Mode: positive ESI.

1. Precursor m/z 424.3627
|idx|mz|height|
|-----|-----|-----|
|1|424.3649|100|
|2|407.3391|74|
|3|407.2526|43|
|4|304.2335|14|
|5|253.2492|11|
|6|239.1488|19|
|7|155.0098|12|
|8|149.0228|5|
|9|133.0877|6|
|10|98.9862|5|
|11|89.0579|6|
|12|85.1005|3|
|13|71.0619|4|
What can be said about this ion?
[M+NH4]+ of C22H46O6; a weak lead is Laureth-5, CCCCCCCCCCCCOCCOCCOCCOCCOCCO or something close to it. Class: Organooxygen compounds. This scan alone may not settle the call. Elutes at 116 s.
Chance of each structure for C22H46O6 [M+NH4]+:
- Laureth-5, CCCCCCCCCCCCOCCOCCOCCOCCOCCO: 0.67
- CCCCCCCCCCC(C)OCCOCCOCCOCCOCCO: 0.03
- not listed: 0.30
Peaks:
- 424.3649 C22H50NO6+ (precursor)
- 407.3391 C22H47O6+
- 239.1488 C10H23O6+
- 85.1005 C6H13+

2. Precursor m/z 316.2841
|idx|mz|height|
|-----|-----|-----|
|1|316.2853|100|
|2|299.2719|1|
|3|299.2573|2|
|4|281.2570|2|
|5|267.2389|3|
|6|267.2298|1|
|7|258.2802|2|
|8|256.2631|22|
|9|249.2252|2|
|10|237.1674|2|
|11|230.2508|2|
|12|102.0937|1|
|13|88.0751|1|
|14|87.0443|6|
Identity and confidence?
Ion formula probably C18H38NO3+. This ion alone may not settle the call. Elutes at 117 s.
Peaks:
- 316.2853 C18H38NO3+ (precursor)
- 299.2573 C18H35O3+
- 258.2802 C16H36NO+
- 256.2631 C16H34NO+
- 88.0751 C4H10NO+
- 87.0443 C4H7O2+

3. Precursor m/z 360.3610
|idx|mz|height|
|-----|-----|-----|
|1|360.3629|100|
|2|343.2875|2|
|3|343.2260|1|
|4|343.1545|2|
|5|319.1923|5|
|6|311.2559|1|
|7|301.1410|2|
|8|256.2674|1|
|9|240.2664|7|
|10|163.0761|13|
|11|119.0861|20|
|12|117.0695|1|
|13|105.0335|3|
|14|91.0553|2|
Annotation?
[M]+ of C25H46N; a weak lead is (4-ethylphenyl)methyl-dimethyl-tetradecylazanium, CCCCCCCCCCCCCC[N+](C)(C)Cc1ccc(CC)cc1 or something close to it. Elutes at 118 s.

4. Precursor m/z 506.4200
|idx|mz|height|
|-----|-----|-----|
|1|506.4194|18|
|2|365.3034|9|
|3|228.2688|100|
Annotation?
Ion formula probably C31H56NO4+. This scan alone may not settle the call. Elutes at 118 s.
Peaks:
- 506.4194 C31H56NO4+ (precursor)
- 365.3034 C23H41O3+
- 228.2688 C15H34N+

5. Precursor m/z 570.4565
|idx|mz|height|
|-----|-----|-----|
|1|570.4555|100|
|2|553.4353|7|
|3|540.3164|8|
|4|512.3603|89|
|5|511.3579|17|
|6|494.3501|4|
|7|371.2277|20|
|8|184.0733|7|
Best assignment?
C29H64NO9+; most likely C29H60O9 as [M+NH4]+. No structure assigned. Elutes at 119 s.

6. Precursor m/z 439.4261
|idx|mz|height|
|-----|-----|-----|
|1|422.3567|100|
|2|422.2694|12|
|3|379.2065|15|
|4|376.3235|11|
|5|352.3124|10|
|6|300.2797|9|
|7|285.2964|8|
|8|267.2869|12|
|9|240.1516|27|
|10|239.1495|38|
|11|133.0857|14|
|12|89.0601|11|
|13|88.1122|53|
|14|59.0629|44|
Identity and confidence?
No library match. Formula: undetermined. Small ions: 89.0601 C4H9O2+, 88.1122 C5H14N+. Elutes at 132 s.

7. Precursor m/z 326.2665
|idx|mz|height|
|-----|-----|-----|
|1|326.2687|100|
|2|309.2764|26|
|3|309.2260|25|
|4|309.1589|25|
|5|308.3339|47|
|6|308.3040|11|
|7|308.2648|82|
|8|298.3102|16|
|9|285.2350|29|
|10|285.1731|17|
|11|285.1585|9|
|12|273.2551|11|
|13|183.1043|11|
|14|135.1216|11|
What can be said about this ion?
Ion formula probably C19H36NO3+. This scan alone may not settle the call. Elutes at 135 s.

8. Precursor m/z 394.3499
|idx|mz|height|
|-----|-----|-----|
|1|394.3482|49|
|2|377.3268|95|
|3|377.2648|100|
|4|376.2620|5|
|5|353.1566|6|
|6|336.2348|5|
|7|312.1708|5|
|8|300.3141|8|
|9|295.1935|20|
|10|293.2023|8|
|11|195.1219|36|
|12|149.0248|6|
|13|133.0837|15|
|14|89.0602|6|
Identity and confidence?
Ion formula probably C21H48NO5+. Elutes at 136 s.

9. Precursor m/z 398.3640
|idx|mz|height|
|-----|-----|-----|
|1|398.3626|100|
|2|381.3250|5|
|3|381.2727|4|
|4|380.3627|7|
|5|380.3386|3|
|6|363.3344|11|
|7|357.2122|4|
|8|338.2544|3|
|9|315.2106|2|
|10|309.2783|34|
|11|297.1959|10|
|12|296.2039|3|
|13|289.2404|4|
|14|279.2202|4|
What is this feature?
Ion formula probably C24H48NO3+. Elutes at 136 s.

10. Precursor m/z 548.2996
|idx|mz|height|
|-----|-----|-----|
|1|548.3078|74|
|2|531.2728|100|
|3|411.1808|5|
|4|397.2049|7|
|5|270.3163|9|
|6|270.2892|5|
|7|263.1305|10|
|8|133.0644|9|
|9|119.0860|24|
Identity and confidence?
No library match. Ranked ion formulas (unconfirmed): C33H42NO6+ (score 0.59, explains 76%). If C33H42NO6+: fragment formulas: 531.2728 C33H39O6+, 411.1808 C24H27O6+, 133.0644 C9H9O+, 119.0860 C9H11+. Precursor loses NH3 to 531.2728. Elutes at 137 s.

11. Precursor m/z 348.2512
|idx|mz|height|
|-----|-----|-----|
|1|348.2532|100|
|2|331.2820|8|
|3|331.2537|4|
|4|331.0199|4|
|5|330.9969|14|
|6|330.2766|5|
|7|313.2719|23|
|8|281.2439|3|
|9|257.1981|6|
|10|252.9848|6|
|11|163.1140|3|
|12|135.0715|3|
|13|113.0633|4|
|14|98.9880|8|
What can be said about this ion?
Ion formula probably C19H35NNaO3+. This ion alone may not settle the call. Elutes at 139 s.

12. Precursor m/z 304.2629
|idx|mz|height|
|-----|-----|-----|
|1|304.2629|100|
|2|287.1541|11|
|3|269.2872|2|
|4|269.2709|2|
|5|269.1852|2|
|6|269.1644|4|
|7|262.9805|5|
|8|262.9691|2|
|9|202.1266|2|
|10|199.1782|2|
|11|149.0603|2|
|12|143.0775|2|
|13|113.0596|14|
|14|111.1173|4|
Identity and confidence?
Ion formula probably C20H34NO+. The call may need more than this one scan. Elutes at 141 s.

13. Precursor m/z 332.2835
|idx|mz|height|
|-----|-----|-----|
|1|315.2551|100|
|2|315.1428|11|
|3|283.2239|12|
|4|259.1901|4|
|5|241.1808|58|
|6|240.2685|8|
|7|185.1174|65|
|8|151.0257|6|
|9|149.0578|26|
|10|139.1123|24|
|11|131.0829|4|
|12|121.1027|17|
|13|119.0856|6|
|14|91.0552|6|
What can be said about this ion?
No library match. Formula: undetermined. Small ions: 119.0856 C9H11+, 91.0552 C7H7+. Elutes at 141 s.

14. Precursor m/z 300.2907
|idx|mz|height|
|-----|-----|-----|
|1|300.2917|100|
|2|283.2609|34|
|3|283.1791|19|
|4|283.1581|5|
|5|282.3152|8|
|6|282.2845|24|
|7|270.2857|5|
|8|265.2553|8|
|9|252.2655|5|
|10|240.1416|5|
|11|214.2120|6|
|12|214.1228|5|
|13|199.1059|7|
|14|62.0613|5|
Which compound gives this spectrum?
Composition C18H38NO2+; not identified further. Elutes at 143 s.

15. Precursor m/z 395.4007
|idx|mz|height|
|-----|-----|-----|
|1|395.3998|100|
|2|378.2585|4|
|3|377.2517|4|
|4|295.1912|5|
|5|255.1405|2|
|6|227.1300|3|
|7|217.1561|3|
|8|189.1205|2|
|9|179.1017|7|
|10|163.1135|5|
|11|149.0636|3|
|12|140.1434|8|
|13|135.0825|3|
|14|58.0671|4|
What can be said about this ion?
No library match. Formula: undetermined. Small ions: 140.1434 C9H18N+. Elutes at 144 s.

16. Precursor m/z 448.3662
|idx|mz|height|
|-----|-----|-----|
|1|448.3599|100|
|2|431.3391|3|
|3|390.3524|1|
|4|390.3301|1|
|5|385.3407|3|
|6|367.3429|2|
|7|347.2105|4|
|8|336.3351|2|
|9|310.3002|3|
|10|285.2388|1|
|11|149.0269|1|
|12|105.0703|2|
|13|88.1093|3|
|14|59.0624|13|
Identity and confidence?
Ion formula probably C24H50NO6+. This scan alone may not settle the call. Elutes at 144 s.

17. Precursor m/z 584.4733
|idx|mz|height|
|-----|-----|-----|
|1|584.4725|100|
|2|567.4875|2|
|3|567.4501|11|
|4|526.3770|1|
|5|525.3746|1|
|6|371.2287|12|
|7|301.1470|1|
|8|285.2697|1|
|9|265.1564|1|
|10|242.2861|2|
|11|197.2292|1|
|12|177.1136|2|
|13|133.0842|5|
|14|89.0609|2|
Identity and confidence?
[M+NH4]+ of C30H62O9; a weak lead is CCCCCCCCCCCCCCOCCOCCOCCOCCOCCOCCOCCOCCO or something close to it. This scan alone may not settle the call. Elutes at 145 s.
Chance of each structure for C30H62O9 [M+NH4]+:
- CCCCCCCCCCCCCCOCCOCCOCCOCCOCCOCCOCCOCCO: 0.58
- not listed: 0.42
Peaks:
- 584.4725 C30H66NO9+ (precursor)
- 567.4501 C30H63O9+
- 371.2287 C16H35O9+
- 242.2861 C16H36N+
- 177.1136 C8H17O4+
- 89.0609 C4H9O2+

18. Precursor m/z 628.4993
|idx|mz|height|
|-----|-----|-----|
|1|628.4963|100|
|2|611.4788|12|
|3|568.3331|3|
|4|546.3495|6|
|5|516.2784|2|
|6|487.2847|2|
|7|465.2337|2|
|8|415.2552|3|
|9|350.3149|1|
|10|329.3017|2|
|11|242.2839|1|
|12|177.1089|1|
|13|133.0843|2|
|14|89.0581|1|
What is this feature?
Composition C32H70NO10+; not identified further. This scan alone may not settle the call. Elutes at 145 s.

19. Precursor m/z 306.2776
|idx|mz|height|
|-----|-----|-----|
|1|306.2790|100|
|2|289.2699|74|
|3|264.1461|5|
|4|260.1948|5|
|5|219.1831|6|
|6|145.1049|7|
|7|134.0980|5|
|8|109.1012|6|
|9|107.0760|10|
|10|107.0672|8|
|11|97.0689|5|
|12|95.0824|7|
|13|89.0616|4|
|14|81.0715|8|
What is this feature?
Composition C20H36NO+; not identified further. This scan alone may not settle the call. Elutes at 145 s.

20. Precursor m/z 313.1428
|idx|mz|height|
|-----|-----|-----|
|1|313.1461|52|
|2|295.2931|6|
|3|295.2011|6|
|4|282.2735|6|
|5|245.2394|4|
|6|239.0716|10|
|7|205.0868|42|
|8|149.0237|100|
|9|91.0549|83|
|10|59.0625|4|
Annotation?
Likely Benzyl butyl phthalate, CCCCOC(=O)c1ccccc1C(=O)OCc1ccccc1 or a close isomer (C19H20O4, [M+H]+). Class: Benzene and substituted derivatives. Elutes at 145 s.
Chance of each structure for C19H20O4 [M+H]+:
- Benzyl butyl phthalate, CCCCOC(=O)c1ccccc1C(=O)OCc1ccccc1: 0.44
- not listed: 0.56
Peaks:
- 313.1461 C19H21O4+ (precursor)
- 239.0716 C15H11O3+
- 205.0868 C12H13O3+
- 149.0237 C8H5O3+
- 91.0549 C7H7+

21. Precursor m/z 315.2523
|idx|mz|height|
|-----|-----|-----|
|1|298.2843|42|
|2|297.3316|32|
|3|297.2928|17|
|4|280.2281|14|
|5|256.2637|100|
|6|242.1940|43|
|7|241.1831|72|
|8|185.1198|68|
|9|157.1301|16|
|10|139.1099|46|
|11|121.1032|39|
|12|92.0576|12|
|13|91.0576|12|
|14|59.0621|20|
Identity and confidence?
Composition C18H35O4+; not identified further. This scan alone may not settle the call. Elutes at 146 s.

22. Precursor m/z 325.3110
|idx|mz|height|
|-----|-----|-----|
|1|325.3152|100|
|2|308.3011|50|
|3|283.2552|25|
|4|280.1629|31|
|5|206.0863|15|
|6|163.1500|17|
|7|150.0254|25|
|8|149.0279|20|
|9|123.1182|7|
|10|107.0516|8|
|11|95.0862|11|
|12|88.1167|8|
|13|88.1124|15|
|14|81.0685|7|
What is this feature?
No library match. Formula: undetermined. Small ions: 123.1182 C9H15+, 95.0862 C7H11+, 88.1124 C5H14N+. Elutes at 146 s.

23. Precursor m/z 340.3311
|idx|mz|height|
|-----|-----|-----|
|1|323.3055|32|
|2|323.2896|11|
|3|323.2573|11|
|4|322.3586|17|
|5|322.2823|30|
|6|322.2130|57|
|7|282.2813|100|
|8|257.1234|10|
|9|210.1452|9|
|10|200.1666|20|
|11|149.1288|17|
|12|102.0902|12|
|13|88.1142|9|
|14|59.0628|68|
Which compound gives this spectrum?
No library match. Formula: undetermined. Precursor loses NH3 to 323.3055. Elutes at 146 s.

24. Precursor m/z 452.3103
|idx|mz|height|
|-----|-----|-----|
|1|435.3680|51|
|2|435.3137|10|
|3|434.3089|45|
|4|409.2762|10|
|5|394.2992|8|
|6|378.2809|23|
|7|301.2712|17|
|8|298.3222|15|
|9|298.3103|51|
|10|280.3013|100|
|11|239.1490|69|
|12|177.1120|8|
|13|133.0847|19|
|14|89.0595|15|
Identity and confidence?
Ion formula probably C22H47NO6P+. This scan alone may not settle the call. Elutes at 147 s.

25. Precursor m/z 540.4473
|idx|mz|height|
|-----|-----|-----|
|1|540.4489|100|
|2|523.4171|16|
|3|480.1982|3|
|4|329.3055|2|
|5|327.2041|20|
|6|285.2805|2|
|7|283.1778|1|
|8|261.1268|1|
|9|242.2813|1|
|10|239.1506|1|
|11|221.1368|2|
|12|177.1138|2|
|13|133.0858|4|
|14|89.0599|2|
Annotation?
C28H62NO8+; most likely C28H58O8 as [M+NH4]+. No structure assigned. Elutes at 147 s.
Chance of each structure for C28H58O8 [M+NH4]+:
- CCCCCCCCCCCCCCOCCOCCOCCOCCOCCOCCOCCO: 0.26
- CCCCCCCCCCCCC(C)OCCOCCOCCOCCOCCOCCOCCO (in silico): 0.06
- not listed: 0.68
Peaks:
- 540.4489 C28H62NO8+ (precursor)
- 523.4171 C28H59O8+
- 327.2041 C14H31O8+
- 285.2805 C18H37O2+
- 239.1506 C10H23O6+

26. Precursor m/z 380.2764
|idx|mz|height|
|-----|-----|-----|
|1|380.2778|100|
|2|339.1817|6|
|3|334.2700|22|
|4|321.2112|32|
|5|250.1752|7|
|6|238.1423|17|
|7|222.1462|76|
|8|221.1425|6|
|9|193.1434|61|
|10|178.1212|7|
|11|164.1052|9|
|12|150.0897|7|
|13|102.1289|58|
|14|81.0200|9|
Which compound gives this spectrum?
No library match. Ranked ion formulas (unconfirmed): C17H38N3O6+ (score 0.43, explains 80%). Precursor loses CH2O2 to 334.2700. Small ions: 102.1289 C6H16N+. Elutes at 148 s.

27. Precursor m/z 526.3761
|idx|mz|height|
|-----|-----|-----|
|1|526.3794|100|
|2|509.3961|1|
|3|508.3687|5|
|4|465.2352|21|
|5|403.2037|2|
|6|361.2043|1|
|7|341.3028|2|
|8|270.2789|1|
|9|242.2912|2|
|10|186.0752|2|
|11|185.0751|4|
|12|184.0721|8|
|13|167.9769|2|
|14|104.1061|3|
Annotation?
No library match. Formula: undetermined. Precursor loses H2O to 508.3687. Small ions: 104.1061 C5H14NO+. Elutes at 150 s.

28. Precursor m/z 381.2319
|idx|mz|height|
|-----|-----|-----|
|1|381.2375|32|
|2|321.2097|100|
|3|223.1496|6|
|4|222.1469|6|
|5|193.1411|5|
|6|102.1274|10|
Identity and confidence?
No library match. Formula: undetermined. Precursor loses C2H4O2 to 321.2097. Small ions: 102.1274 C6H16N+. Elutes at 152 s.

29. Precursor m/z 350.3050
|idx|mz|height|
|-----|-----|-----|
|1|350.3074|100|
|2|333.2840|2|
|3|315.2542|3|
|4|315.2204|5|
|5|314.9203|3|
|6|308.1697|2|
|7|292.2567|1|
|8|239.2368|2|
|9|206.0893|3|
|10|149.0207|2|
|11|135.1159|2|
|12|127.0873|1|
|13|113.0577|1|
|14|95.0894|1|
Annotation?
Ion formula probably C22H40NO2+. Elutes at 153 s.

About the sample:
Sample origin: Mus musculus
Material: dorsal root ganglia
Strain: C57BL/6
Treatment: control diet
Time: 24 weeks of age
Dataset: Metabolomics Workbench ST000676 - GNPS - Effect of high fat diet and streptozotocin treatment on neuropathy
